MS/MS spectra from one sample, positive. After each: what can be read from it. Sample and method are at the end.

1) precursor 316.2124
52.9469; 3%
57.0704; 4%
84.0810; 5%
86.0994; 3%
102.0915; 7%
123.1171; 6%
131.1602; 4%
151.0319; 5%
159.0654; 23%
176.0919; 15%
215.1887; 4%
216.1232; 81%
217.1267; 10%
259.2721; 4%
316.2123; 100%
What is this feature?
Tentatively COC(=O)CCC(=O)OCCN1C(C)(C)CC(O)CC1(C)C (C16H29NO5, [M+H]+). Confidence 0.62. Retention 64 s.
Structure candidates for C16H29NO5 [M+H]+, most likely first: COC(=O)CCC(=O)OCCN1C(C)(C)CC(O)CC1(C)C: 62%; C=C(CC(=O)OC)OOCCN1C(C)(C)CC(O)CC1(C)C: 6%; COC(=O)CCC(=O)OCCN1C(C)(C)CCC(O)C1(C)C: 3%; not listed: 29%
Assigned peaks: m/z 57.0704 C4H9+; m/z 84.0810 C5H10N+; m/z 102.0915 C5H12NO+; m/z 123.1171 C9H15+ (C7H15NO5 lost); m/z 159.0654 C7H11O4+ (C9H19NO lost); m/z 176.0919 C7H14NO4+ (C9H16O lost); m/z 216.1232 C10H18NO4+ (C6H12O lost); m/z 316.2123 C16H30NO5+ precursor

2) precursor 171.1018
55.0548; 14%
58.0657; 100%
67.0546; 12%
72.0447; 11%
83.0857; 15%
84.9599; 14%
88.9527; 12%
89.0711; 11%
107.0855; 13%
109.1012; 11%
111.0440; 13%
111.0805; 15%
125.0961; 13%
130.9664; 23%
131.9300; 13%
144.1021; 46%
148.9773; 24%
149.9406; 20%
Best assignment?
Likely formula C9H14O3 ([M+H]+, ion C9H15O3+). Much of the strong signal is not assigned to this ion. Retention 52 s.

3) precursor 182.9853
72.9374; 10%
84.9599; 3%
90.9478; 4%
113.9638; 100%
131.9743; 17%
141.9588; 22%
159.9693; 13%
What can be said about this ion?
Likely inorganic or metal-containing ion. Confidence 0.80. Retention 51 s.

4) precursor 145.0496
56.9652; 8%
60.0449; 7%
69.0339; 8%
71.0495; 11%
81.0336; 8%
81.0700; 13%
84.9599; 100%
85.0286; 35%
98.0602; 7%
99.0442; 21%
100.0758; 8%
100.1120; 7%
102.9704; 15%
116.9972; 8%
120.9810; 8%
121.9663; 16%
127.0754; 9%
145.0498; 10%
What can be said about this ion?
Ion formula C6H9O4+; adduct and structure open. Much of the strong signal is not assigned to this ion. Retention 59 s.

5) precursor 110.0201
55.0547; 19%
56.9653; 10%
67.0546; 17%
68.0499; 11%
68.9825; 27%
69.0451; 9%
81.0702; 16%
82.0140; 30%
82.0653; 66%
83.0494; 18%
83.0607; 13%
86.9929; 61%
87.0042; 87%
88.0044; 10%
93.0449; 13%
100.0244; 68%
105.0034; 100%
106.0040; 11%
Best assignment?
Likely magnesium adduct ion: MgC2H4N3O+. Confidence 0.65. Retention 54 s.

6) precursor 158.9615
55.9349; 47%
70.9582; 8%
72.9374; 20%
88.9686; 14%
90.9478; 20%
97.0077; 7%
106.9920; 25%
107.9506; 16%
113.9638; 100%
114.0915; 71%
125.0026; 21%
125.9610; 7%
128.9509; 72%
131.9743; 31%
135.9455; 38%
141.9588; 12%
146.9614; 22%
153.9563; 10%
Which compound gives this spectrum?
Likely inorganic or metal-containing ion. Confidence 0.80. Retention 53 s.

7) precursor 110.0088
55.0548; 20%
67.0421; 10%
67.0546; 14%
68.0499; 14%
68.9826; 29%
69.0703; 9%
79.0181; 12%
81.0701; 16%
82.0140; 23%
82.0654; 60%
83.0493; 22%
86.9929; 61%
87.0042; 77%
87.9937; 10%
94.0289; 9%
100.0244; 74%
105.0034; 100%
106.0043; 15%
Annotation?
Likely magnesium adduct ion: MgC3H4NO2+. Confidence 0.96. Retention 44 s.

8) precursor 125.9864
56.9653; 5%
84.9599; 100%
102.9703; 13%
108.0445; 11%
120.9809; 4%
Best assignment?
Likely calcium adduct ion: CaC3H4NO2+. Confidence 0.65. Retention 62 s.

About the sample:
Organism: Homo sapiens
Instrument: Q Exactive
Material: human milk
